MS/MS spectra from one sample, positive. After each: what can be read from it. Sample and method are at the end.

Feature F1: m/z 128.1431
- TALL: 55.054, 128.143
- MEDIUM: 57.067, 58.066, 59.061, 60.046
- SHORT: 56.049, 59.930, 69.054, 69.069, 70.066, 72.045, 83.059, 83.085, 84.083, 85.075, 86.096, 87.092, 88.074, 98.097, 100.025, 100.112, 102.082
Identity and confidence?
Losses from the precursor: C2H7N to 83.085. Composition C8H18N+; not identified further. This scan alone may not settle the call. Observed at 15.8 min.

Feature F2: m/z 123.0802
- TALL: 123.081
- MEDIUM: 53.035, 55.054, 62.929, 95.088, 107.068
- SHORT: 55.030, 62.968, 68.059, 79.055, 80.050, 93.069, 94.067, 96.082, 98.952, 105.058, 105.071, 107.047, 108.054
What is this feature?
Losses from the precursor: H2O to 105.071, CH2O to 93.069. Assigned ions: 105.071 C8H9+, 79.055 C6H7+, 55.054 C4H7+. Composition C8H11O+; not identified further. Observed at 15.0 min.

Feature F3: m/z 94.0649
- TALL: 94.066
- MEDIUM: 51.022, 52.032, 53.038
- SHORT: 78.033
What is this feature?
Composition C6H8N+; not identified further. This scan alone may not settle the call. Observed at 15.5 min.

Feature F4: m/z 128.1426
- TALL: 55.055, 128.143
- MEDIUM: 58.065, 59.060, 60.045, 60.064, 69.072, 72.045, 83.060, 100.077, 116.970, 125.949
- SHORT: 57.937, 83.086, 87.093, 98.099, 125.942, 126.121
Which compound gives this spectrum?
Losses from the precursor: C2H7N to 83.086. Composition C8H18N+; not identified further. This scan alone may not settle the call. Observed at 14.8 min.

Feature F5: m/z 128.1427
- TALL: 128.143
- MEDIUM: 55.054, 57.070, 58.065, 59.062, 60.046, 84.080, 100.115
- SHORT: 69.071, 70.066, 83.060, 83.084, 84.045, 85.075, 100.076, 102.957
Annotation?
Losses from the precursor: C2H7N to 83.084. Fragments: 58.065 C3H8N+, 55.054 C4H7+. Likely formula C8H17N ([M+H]+, ion C8H18N+). Observed at 15.4 min.

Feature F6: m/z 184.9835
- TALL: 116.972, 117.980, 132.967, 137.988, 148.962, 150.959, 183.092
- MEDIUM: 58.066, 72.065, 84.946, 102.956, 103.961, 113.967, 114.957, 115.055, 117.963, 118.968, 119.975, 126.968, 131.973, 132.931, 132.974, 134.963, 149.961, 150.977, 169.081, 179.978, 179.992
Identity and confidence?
Likely inorganic or metal-containing ion. (p = 0.65). Observed at 15.2 min.

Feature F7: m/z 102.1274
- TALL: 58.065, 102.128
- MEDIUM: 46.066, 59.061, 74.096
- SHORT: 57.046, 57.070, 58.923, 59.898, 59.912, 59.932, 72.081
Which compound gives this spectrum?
Losses from the precursor: C2H4 to 74.096, C4H8 to 46.066. Main product ions: 74.096 C4H12N+, 72.081 C4H10N+, 58.065 C3H8N+, 46.066 C2H8N+. Likely Triethylamine, CCN(CC)CC (C6H15N, [M+H]+). (p = 0.82). Observed at 15.5 min.
Candidates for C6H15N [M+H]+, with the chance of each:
  0.82 Triethylamine, CCN(CC)CC
  0.18 something else

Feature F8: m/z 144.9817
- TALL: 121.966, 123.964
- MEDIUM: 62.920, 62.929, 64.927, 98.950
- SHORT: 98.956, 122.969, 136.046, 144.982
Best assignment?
Likely inorganic or metal-containing ion. (p = 0.80). Observed at 15.5 min.

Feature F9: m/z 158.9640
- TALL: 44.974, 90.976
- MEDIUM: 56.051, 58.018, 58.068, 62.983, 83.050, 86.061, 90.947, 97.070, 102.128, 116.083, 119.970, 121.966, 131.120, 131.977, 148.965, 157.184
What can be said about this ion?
Likely inorganic or metal-containing ion. This scan alone may not settle the call. (p = 0.77). Observed at 15.8 min.

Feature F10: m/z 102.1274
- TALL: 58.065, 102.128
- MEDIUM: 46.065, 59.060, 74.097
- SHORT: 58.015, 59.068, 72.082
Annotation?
Losses from the precursor: C2H4 to 74.097, C4H8 to 46.065. Fragment formulas: 74.097 C4H12N+, 58.065 C3H8N+, 46.065 C2H8N+. Likely Triethylamine, CCN(CC)CC (C6H15N, [M+H]+). (p = 0.82). Observed at 15.1 min.
Candidates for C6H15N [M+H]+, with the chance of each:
  0.82 Triethylamine, CCN(CC)CC
  0.18 something else

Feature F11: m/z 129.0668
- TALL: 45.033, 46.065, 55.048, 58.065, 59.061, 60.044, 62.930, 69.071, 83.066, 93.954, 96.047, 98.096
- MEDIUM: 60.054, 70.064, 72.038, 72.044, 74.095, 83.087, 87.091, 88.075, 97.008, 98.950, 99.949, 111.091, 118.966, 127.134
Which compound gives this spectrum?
Low-mass fragments fit 60.044 C2H6NO+, 59.061 C2H7N2+, 58.065 C3H8N+. Observed at 15.7 min.

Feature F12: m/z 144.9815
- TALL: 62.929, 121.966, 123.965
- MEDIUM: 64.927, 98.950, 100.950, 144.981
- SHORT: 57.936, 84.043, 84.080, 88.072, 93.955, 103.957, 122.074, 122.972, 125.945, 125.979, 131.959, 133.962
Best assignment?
Likely inorganic or metal-containing ion. (p = 0.80). Observed at 15.1 min.

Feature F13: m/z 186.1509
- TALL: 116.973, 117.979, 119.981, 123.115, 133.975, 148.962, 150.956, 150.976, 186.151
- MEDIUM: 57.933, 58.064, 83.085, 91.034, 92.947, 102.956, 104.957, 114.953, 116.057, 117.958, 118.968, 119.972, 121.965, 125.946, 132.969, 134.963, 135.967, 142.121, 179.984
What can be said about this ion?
Unassigned. Observed at 15.7 min.

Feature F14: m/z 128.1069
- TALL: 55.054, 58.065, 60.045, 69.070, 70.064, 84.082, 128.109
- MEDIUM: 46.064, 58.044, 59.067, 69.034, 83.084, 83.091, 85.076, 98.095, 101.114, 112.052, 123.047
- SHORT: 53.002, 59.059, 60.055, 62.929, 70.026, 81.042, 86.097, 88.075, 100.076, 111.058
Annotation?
Losses from the precursor: C5H8 to 60.045. Composition C7H14NO+; not identified further. This scan alone may not settle the call. (p = 0.96). Observed at 16.0 min.

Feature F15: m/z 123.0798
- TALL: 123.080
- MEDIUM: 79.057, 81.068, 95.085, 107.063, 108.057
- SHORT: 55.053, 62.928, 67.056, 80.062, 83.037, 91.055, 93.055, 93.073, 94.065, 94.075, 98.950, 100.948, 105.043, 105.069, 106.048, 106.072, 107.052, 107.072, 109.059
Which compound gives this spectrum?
Losses from the precursor: H2O to 105.069, CO to 95.085, CH4O to 91.055. Composition C8H11O+; not identified further. Observed at 15.8 min.

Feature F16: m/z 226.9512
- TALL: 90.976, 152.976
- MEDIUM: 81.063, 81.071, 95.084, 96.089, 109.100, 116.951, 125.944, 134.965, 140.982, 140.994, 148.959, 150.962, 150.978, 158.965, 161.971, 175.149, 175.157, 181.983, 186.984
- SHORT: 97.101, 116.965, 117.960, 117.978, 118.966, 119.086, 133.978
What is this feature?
Likely inorganic or metal-containing ion. (p = 0.65). Observed at 15.8 min.

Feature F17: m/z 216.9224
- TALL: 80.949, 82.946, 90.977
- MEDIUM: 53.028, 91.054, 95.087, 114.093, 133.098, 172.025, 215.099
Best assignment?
Probably not a sample metabolite as such: salt cluster ion, C2O2ClF3Na3+. (p = 0.97). Observed at 16.0 min.

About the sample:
Species: Dictyotales
Mass spectrometer: UHPLC-ESI-MS qTof
Preparation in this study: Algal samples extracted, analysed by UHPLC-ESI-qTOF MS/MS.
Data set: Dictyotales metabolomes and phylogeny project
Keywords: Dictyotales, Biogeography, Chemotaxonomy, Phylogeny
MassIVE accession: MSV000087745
